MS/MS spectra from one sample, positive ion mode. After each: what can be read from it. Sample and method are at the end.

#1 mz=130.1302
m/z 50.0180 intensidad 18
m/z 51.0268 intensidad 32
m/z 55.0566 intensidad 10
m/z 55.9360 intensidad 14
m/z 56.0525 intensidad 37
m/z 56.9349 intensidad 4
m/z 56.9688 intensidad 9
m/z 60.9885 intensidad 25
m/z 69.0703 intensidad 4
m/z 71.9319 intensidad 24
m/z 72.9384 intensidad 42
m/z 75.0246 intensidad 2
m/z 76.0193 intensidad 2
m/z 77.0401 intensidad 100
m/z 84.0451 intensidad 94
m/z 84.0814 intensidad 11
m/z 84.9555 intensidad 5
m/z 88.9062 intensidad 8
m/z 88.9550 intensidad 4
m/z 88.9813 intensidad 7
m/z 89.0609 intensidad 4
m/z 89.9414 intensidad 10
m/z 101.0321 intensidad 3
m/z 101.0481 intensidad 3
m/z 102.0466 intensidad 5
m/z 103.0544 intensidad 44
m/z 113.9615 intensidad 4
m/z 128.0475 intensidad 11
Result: Unassigned. Elutes at 25.8 min.

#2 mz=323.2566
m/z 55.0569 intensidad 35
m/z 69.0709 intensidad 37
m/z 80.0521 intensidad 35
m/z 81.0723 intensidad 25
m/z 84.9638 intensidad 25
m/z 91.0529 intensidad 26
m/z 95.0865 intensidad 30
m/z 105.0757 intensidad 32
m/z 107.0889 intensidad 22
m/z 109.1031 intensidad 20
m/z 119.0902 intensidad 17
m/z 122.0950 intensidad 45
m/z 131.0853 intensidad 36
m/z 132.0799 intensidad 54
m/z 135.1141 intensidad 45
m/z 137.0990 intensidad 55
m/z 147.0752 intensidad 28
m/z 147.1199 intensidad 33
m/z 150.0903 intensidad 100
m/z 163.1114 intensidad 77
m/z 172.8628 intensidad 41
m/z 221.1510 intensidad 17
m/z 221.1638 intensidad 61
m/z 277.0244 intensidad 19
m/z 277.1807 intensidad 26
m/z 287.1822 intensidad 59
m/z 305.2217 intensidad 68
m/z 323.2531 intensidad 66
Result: Best ion formula, uncertain: C20H35O3+. Elutes at 25.9 min.

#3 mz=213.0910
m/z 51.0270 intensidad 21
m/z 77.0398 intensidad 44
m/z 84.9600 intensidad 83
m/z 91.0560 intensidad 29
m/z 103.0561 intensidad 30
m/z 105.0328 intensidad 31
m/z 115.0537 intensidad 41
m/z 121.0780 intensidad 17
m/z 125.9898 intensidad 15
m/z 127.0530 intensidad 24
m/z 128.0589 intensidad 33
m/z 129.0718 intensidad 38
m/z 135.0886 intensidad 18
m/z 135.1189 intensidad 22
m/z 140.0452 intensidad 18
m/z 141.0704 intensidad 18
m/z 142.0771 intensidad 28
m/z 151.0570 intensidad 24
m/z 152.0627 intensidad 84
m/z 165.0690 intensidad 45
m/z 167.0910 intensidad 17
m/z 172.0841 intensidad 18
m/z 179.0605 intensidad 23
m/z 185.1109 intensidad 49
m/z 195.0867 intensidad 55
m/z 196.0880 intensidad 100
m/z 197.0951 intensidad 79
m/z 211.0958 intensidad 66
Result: Low-mass fragments fit 141.0704 C11H9+, 77.0398 C6H5+. Elutes at 25.9 min.

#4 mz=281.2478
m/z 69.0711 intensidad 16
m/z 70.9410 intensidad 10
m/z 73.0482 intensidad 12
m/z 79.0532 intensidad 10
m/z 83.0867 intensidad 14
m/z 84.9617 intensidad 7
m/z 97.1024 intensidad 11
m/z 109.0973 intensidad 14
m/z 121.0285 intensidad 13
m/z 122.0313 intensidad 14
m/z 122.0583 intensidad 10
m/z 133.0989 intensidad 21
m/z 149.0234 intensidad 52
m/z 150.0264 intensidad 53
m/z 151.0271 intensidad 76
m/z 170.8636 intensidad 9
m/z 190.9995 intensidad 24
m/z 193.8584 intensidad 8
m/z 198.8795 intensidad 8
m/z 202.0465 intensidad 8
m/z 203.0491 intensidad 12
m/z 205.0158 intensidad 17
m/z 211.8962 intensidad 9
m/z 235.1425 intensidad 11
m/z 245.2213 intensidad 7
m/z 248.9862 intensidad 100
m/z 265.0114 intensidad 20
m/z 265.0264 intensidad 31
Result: Best ion formula, uncertain: C18H33O2+. Another ion of the same compound would help confirm this. Much of the strong signal is not assigned to this ion. Elutes at 26.0 min.

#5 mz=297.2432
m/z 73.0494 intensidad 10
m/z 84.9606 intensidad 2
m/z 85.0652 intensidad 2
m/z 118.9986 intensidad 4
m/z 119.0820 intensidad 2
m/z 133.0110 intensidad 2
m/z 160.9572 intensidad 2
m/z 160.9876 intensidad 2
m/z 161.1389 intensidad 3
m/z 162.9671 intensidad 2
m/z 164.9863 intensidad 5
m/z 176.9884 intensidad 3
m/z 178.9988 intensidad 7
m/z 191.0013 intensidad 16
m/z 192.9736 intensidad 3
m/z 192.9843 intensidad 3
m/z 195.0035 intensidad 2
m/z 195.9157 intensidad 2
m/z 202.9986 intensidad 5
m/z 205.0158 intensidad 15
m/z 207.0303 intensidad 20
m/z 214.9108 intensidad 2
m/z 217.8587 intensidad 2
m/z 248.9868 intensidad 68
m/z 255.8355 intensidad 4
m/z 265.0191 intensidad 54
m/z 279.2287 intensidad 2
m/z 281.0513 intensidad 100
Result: Reads as siloxane background ion. Elutes at 26.1 min.

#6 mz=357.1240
m/z 55.9398 intensidad 17
m/z 56.9481 intensidad 9
m/z 57.0775 intensidad 11
m/z 87.0451 intensidad 14 [C4H7O2+]
m/z 100.9312 intensidad 42
m/z 115.0360 intensidad 12
m/z 199.0458 intensidad 5
m/z 227.0367 intensidad 17
m/z 240.0794 intensidad 100
Result: Best ion formula, uncertain: C19H18FN2O4+. Elutes at 25.8 min.
Structure candidates for C19H17FN2O4 [M+H]+, most likely first: CC(NC(=O)C(C)c1ccc2oc(-c3ccc(F)cc3)nc2c1)C(=O)O (in silico) (0.13); not listed (0.87)

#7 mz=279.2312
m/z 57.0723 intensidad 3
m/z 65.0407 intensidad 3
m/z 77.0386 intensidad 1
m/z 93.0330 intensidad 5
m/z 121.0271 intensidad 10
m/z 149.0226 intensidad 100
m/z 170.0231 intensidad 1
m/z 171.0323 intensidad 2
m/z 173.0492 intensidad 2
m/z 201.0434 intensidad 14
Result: Best ion formula, uncertain: C18H31O2+. This spectrum alone may not be enough to confirm it. Much of the strong signal is not assigned to this ion. Elutes at 26.3 min.

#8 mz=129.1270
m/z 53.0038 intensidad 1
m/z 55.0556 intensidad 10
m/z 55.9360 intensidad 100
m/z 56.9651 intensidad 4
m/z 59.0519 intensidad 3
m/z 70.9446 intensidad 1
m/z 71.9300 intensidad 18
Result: Likely formula C8H16O ([M+H]+, ion C8H17O+). Much of the strong signal is not assigned to this ion. Elutes at 25.8 min.

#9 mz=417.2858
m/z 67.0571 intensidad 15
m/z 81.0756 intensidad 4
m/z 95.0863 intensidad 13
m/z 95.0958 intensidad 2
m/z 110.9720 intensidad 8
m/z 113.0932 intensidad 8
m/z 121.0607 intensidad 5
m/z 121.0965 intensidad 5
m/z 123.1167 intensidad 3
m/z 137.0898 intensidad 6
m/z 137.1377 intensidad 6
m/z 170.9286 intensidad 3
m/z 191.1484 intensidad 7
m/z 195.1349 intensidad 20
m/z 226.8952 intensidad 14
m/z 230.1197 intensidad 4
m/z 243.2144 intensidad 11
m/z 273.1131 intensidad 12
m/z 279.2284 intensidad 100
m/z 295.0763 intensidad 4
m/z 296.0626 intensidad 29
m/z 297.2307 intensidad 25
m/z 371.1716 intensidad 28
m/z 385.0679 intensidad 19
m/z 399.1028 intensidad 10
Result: Low-mass fragments fit 121.0965 C4H13N2O2+, 95.0863 C7H11+. Elutes at 26.1 min.

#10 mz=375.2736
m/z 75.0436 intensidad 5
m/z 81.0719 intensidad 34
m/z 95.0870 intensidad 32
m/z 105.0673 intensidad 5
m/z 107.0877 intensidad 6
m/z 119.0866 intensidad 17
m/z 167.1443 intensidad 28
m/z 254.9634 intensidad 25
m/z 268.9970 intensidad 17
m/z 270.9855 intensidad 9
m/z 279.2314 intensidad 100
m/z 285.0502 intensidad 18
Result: Low-mass fragments fit 167.1443 C11H19O+, 119.0866 C9H11+. Elutes at 26.3 min.

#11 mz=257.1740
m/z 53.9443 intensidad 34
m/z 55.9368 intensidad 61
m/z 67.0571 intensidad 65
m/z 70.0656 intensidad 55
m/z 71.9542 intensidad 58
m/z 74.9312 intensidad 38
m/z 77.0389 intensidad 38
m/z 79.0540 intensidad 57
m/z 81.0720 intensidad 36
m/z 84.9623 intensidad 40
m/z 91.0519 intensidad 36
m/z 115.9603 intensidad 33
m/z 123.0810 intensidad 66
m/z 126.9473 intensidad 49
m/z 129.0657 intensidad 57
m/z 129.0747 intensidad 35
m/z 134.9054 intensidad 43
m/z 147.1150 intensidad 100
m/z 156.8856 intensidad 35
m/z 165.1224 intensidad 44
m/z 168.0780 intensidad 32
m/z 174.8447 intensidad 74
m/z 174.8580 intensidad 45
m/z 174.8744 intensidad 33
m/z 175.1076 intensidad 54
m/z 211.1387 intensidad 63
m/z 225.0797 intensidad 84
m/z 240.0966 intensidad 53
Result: Low-mass fragments fit 79.0540 C6H7+, 70.0656 C4H8N+. Often a marker: 70.0656 (proline immonium); isomers are possible. Elutes at 25.8 min.

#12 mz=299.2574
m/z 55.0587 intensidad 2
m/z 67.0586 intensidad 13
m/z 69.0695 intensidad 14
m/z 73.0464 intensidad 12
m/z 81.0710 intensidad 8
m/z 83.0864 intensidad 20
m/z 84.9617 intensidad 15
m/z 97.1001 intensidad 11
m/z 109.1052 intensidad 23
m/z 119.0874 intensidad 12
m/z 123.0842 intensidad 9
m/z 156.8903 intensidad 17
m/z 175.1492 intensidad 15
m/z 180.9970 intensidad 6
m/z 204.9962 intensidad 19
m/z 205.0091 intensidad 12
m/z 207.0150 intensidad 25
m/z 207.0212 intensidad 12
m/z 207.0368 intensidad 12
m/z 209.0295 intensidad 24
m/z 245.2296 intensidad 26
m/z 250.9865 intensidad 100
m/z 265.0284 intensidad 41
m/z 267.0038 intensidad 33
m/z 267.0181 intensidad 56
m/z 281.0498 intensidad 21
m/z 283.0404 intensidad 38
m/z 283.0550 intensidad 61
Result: Likely formula C18H34O3 ([M+H]+, ion C18H35O3+). Much of the strong signal is not assigned to this ion. Elutes at 26.0 min.

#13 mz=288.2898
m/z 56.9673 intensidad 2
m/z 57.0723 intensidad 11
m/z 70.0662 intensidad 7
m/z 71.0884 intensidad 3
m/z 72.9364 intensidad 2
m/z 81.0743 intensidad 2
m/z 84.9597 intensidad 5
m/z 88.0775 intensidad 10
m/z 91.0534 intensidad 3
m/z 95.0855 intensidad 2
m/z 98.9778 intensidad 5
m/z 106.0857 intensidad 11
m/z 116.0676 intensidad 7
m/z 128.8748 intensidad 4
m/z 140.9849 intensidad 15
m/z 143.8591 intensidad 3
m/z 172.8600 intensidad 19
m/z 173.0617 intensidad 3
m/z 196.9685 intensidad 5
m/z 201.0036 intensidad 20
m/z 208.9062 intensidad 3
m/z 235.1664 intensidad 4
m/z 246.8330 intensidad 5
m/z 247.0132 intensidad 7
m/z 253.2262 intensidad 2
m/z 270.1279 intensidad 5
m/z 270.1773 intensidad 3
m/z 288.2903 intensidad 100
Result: Best ion formula, uncertain: C17H38NO2+. Elutes at 26.1 min.

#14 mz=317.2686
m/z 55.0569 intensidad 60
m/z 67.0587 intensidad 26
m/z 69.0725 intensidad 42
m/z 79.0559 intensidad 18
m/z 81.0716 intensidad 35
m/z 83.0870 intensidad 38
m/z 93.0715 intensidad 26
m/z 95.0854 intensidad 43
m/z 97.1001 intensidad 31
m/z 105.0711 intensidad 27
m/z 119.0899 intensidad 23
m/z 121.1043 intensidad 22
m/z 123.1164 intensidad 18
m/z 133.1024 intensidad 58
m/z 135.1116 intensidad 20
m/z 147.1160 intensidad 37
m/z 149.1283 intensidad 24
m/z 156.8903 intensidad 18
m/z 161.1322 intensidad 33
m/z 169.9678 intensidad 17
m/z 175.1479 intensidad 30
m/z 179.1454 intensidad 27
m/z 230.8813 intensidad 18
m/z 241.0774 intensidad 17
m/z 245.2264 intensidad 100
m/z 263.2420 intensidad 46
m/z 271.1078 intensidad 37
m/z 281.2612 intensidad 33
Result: Composition C18H37O4+; not identified further. Much of the strong signal is not assigned to this ion. Elutes at 26.0 min.

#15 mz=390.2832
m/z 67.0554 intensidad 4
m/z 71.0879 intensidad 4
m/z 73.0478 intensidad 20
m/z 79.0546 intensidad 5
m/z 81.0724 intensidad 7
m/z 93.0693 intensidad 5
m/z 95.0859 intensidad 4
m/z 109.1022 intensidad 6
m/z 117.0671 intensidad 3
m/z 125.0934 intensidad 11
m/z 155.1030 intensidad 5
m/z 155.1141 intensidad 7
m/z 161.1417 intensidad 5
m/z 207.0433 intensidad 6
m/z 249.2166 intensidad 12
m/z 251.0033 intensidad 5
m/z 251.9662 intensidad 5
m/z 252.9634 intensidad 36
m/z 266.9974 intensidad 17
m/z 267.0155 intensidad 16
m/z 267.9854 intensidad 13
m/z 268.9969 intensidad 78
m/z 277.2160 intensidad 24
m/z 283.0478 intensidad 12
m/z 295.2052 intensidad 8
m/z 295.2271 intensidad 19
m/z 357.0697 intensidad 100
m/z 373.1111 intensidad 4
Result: Low-mass fragments fit 109.1022 C8H13+, 79.0546 C6H7+. Elutes at 25.9 min.

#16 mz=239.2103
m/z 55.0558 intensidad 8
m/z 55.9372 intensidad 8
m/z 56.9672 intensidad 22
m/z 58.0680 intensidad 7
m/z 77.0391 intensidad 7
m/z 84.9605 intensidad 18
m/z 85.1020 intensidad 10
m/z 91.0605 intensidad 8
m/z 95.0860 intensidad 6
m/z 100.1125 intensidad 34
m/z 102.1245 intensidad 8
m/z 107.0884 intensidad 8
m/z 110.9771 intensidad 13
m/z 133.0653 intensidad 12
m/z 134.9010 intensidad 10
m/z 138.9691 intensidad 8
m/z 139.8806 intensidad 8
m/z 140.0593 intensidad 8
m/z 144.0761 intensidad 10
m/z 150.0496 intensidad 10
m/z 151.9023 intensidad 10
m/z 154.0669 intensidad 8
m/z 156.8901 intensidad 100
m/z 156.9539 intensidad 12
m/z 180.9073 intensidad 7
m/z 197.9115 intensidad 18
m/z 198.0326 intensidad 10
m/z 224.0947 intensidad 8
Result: Low-mass fragments fit 100.1125 C6H14N+, 85.1020 C6H13+. Elutes at 26.1 min.

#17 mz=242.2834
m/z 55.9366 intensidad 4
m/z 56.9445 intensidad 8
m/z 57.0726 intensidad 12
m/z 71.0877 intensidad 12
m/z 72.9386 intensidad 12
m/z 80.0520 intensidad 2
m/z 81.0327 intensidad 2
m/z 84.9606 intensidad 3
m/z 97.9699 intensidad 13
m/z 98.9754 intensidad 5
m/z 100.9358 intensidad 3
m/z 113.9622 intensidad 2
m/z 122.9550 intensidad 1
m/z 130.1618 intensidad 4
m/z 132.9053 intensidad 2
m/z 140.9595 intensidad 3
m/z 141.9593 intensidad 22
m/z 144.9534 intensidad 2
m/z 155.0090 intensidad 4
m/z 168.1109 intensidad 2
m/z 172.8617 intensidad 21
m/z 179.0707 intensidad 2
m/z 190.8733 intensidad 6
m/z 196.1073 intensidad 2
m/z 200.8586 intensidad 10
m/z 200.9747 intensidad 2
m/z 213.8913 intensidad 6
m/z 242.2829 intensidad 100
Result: Composition C16H36N+; not identified further. Elutes at 26.2 min.

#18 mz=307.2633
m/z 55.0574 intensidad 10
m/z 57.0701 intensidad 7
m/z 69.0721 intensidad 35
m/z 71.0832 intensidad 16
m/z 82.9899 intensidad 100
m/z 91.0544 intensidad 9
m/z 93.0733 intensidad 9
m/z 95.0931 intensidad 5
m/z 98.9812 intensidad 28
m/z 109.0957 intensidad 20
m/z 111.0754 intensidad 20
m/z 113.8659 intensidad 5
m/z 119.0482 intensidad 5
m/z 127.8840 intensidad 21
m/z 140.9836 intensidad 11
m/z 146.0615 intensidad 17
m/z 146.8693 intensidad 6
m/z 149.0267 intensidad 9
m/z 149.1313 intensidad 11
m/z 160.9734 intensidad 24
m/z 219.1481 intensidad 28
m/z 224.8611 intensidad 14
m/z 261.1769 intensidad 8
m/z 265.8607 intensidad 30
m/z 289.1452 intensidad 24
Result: Low-mass fragments fit 91.0544 C7H7+, 57.0701 C4H9+. Elutes at 25.9 min.

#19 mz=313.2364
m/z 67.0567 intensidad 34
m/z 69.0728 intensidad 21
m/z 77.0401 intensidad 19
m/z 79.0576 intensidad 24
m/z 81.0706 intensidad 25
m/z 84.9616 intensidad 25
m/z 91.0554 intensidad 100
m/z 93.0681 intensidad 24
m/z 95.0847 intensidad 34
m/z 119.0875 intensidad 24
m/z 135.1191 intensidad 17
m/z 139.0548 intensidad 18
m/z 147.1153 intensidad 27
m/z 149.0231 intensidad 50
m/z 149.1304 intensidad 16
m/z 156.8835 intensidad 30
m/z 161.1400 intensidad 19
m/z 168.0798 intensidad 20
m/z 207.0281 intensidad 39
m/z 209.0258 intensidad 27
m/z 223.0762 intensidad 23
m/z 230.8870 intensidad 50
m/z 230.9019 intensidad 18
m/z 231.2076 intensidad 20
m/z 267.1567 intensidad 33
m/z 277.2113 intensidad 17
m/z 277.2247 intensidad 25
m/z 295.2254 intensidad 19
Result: Likely formula C18H32O4 ([M+H]+, ion C18H33O4+). Much of the strong signal is not assigned to this ion. Elutes at 25.8 min.

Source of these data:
Source given for the study: vinegar
MS platform: Agilent 5977B,  TripleTOF5600
Material: commercial vinegar
Project: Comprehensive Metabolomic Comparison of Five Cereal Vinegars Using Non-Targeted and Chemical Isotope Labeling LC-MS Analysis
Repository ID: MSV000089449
